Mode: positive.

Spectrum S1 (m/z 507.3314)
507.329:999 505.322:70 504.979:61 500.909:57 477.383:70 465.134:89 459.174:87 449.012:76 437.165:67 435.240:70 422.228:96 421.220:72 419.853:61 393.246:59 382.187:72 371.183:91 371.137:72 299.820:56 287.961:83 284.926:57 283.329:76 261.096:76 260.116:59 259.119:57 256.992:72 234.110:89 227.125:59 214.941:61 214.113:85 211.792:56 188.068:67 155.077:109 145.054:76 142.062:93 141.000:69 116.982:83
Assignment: Tentative composition C29H47O7+. A better scan would help confirm this. tR 6.3 min.

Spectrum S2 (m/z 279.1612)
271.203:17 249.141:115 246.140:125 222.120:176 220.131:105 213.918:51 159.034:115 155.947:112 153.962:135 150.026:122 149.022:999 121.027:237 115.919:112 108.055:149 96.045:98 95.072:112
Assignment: Tentative composition C16H23O4+. Some main peaks are unassigned, so the spectrum may be mixed. tR 6.3 min.

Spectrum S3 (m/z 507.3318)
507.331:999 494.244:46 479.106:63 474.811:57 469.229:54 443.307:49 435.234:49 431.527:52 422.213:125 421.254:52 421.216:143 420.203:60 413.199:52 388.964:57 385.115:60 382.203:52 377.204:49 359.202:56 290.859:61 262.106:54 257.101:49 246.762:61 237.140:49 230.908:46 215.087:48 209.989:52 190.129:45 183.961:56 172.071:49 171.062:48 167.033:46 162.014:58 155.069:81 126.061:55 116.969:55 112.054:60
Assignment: Tentative composition C29H47O7+. A better scan would help confirm this. tR 6.4 min.

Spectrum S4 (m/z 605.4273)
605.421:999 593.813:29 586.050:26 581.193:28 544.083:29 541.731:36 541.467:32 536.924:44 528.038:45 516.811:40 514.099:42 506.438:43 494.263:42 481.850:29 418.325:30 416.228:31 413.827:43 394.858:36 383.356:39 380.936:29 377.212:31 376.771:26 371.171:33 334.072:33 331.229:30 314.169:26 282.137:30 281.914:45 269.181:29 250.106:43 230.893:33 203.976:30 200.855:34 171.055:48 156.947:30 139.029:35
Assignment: Tentative composition C30H62NaO10+. This ion alone may not settle the call. tR 6.4 min.

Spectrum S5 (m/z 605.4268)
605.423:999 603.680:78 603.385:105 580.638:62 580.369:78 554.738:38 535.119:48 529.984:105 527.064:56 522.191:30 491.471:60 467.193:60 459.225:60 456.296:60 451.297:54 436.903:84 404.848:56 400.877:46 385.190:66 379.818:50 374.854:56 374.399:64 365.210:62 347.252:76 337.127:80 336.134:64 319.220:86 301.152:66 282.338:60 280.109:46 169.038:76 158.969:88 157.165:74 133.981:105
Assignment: Tentative composition C30H62NaO10+. This ion alone may not settle the call. tR 6.5 min.

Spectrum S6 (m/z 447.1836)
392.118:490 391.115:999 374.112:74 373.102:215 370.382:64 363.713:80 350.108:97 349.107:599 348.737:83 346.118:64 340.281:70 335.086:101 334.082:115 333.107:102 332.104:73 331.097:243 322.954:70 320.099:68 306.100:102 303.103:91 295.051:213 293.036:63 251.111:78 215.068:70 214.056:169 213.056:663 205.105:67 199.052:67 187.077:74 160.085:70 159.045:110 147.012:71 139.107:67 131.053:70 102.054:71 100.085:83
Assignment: Fragments with one fitting formula: 102.054 C4H8NO2+, 100.085 C4H10N3+. tR 6.5 min.

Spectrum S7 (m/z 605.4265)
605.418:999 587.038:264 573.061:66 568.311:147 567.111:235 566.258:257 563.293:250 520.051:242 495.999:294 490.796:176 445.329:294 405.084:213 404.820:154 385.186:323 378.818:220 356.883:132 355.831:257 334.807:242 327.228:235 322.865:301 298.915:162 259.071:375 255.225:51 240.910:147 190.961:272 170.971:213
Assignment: Tentative composition C30H62NaO10+. This ion alone may not settle the call. Some main peaks are unassigned, so the spectrum may be mixed. tR 6.5 min.

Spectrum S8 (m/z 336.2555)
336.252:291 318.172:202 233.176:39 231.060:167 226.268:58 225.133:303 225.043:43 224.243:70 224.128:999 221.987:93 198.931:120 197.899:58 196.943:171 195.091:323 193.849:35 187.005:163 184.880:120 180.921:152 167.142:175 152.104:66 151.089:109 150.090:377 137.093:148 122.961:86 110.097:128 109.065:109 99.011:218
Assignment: Tentative composition C20H34NO3+. Some main peaks are unassigned, so the spectrum may be mixed. tR 7.1 min.

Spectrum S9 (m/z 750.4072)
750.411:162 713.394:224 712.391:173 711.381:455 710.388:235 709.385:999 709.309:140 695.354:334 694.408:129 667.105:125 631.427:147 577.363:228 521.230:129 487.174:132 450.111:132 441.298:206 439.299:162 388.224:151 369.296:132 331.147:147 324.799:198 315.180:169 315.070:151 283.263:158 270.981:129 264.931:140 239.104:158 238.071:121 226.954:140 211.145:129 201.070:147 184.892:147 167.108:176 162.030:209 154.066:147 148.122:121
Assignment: Formula candidates: C39H60NO13+, score 0.09. tR 7.2 min.

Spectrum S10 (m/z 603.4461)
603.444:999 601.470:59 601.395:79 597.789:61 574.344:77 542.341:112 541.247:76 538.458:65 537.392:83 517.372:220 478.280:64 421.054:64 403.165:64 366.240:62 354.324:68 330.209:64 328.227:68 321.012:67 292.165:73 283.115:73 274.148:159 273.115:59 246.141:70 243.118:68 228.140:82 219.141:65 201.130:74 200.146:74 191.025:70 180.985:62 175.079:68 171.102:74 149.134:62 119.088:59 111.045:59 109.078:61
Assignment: Fragments with one fitting formula: 149.134 C11H17+, 109.078 C6H9N2+. tR 7.4 min.

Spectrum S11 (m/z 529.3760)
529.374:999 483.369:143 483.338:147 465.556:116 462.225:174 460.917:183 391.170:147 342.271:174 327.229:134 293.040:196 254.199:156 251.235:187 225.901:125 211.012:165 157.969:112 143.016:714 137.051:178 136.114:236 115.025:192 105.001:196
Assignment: Neutral losses: CH2O2 to 483.369, C2H6O to 483.338. Fragments with one fitting formula: 136.114 C9H14N+. tR 7.5 min.

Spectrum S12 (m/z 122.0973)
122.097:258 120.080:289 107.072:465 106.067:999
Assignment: Ion C8H12N+, likely [M+H]+ of C8H11N; structure open. A better scan would help confirm this. tR 7.8 min.
Possible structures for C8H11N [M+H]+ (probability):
  2,4,6-Trimethylpyridine, Cc1cc(C)nc(C)c1: 0.12
  N,N-Dimethylaniline, CN(C)c1ccccc1: 0.05
  other: 0.83
Fragment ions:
  106.067 = C7H8N+
  122.097 = precursor

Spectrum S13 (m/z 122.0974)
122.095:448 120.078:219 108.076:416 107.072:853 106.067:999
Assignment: Tentatively N,N-Dimethylaniline, CN(C)c1ccccc1 (C8H11N, [M+H]+). tR 7.9 min.
Possible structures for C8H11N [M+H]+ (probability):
  N,N-Dimethylaniline, CN(C)c1ccccc1: 0.59
  2,4,6-Trimethylpyridine, Cc1cc(C)nc(C)c1: 0.05
  other: 0.36
Fragment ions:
  106.067 = C7H8N+
  122.095 = precursor

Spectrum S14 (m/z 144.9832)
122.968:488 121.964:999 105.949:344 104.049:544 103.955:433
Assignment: Tentative composition C5H2N2NaS+. Some main peaks are unassigned, so the spectrum may be mixed. tR 7.9 min.

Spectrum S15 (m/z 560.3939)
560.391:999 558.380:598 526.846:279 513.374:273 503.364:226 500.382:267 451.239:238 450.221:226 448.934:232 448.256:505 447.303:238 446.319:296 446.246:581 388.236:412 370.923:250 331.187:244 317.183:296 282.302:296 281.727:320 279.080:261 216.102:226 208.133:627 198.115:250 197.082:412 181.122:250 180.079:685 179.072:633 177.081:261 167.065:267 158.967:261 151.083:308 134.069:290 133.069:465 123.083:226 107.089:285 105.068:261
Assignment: Tentative composition C31H55NNaO6+. A better scan would help confirm this. tR 7.9 min.

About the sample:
Mass spectrometer: maXis
This injection: material: natural product library compound MLS001076861; run type: standard; method: Bruker maXis qTOF, positive ESI, C18 reversed phase LC-MS/MS
Title: NIH Natural Products Library
Repository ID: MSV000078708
